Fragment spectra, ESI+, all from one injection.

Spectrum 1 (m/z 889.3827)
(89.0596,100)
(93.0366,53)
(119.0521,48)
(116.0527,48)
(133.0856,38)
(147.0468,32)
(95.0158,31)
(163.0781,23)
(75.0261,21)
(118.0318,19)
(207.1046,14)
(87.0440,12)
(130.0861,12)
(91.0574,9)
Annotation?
Low-mass fragments fit 133.0856 C6H13O3+, 130.0861 C6H12NO2+, 89.0596 C4H9O2+, 87.0440 C4H7O2+. Formula: undetermined. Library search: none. RT = 11.6 min

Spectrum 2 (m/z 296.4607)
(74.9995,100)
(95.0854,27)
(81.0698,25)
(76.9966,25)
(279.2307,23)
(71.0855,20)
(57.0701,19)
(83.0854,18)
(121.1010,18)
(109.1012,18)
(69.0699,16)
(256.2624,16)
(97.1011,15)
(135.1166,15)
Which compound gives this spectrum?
Low-mass fragments fit 95.0854 C7H11+, 83.0854 C6H11+, 81.0698 C6H9+, 71.0855 C5H11+, 69.0699 C5H9+, 57.0701 C4H9+. Formula: undetermined. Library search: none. RT = 6.3 min

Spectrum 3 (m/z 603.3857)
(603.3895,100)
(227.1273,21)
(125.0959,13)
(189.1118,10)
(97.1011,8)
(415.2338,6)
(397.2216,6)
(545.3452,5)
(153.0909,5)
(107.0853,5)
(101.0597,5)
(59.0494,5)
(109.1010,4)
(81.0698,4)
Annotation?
Low-mass fragments fit 153.0909 C9H13O2+, 125.0959 C8H13O+, 109.1010 C8H13+, 107.0853 C8H11+, 101.0597 C5H9O2+, 97.1011 C7H13+, 81.0698 C6H9+, 59.0494 C3H7O+. Formula: undetermined. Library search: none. RT = 6.0 min

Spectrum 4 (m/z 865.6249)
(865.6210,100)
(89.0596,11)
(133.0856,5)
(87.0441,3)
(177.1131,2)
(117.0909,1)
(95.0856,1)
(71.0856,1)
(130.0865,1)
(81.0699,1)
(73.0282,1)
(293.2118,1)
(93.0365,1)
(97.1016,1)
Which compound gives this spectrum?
Low-mass fragments fit 133.0856 C6H13O3+, 130.0865 C6H12NO2+, 117.0909 C6H13O2+, 97.1016 C7H13+, 95.0856 C7H11+, 89.0596 C4H9O2+, 87.0441 C4H7O2+, 81.0699 C6H9+, 73.0282 C3H5O2+, 71.0856 C5H11+. Formula: undetermined. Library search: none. RT = 9.3 min

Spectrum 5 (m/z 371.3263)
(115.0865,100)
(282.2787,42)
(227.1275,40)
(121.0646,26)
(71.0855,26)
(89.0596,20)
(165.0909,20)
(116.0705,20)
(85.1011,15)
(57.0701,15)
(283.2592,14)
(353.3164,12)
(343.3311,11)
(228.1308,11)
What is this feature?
Mass differences fit H2O to 353.3164, CO to 343.3311. Low-mass fragments fit 121.0646 C8H9O+, 116.0705 C5H10NO2+, 115.0865 C5H11N2O+, 89.0596 C4H9O2+, 85.1011 C6H13+, 71.0855 C5H11+, 57.0701 C4H9+. Formula: undetermined. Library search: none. RT = 7.1 min

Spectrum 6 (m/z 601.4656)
(601.4645,100) "C32H66NaO8+ precursor"
(345.2027,11)
(89.0596,7)
(59.0493,5) "C3H7O+"
(133.0858,4)
(57.0702,4) "C4H9+"
(95.0857,3) "C7H11+"
(71.0857,2) "C5H11+"
(67.0543,2) "C5H7+"
(119.0522,1)
(85.1013,1) "C6H13+"
(81.0700,1) "C6H9+"
(117.0914,1) "C6H13O2+"
(55.0546,1) "C4H7+"
Annotation?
C32H66NaO8+; most likely C32H66O8 as [M+Na]+. No structure assigned. Likely class: Organooxygen compounds. This ion alone may not settle the call. Confidence 0.88. RT = 9.4 min

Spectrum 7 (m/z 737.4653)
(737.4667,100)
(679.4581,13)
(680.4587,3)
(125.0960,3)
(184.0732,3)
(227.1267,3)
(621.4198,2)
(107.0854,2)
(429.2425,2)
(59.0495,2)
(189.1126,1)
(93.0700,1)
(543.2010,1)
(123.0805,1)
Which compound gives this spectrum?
Low-mass fragments fit 125.0960 C8H13O+, 123.0805 C8H11O+, 107.0854 C8H11+, 93.0700 C7H9+, 59.0495 C3H7O+. Formula: undetermined. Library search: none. RT = 5.9 min

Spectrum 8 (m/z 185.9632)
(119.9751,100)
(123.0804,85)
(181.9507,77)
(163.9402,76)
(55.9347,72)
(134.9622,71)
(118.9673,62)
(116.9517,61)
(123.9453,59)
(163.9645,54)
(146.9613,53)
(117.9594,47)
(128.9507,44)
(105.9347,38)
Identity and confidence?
Likely inorganic or metal-containing ion. Confidence 0.80. RT = 12.5 min

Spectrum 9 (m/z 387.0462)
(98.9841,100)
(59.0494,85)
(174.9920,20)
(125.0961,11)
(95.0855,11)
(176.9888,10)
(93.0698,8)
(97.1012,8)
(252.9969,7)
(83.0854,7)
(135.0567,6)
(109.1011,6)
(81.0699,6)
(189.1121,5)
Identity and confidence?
Low-mass fragments fit 125.0961 C8H13O+, 109.1011 C8H13+, 97.1012 C7H13+, 95.0855 C7H11+, 93.0698 C7H9+, 83.0854 C6H11+, 81.0699 C6H9+, 59.0494 C3H7O+. Formula candidates: C9H17N4O9P2+ (score 0.13, explains 94%). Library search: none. RT = 5.9 min

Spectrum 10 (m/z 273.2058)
(90.0548,100)
(273.2057,46) "C15H29O4+ precursor"
(163.1478,41) "C12H19+"
(181.1584,24) "C12H21O+ loss of C3H8O3"
(173.1322,19) "C13H17+"
(81.0698,19) "C6H9+"
(95.0854,18) "C7H11+"
(83.0854,16) "C6H11+"
(107.0854,14) "C8H11+"
(97.1011,11) "C7H13+"
(121.1010,10) "C9H13+"
(57.0701,10) "C4H9+"
(245.1741,8) "C13H25O4+ loss of C2H4"
(227.1999,7) "C14H27O2+ loss of CH2O2"
Annotation?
C15H29O4+; most likely C15H28O4 as [M+H]+. No structure assigned. Confidence 0.79. RT = 6.3 min.
Structure candidates for C15H28O4 [M+H]+, most likely first: 44% 13-ethoxy-13-oxotridecanoic acid, CCOC(=O)CCCCCCCCCCCC(=O)O | 56% something else

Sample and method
Source given for the study: built environment
MS platform: Q Exactive
This injection: setting: research building; method: C18 positive ESI Q Exactive Plus; material: leather surface swab; extract: 50% ethanol; surface location: couch_Rarmrest
Project: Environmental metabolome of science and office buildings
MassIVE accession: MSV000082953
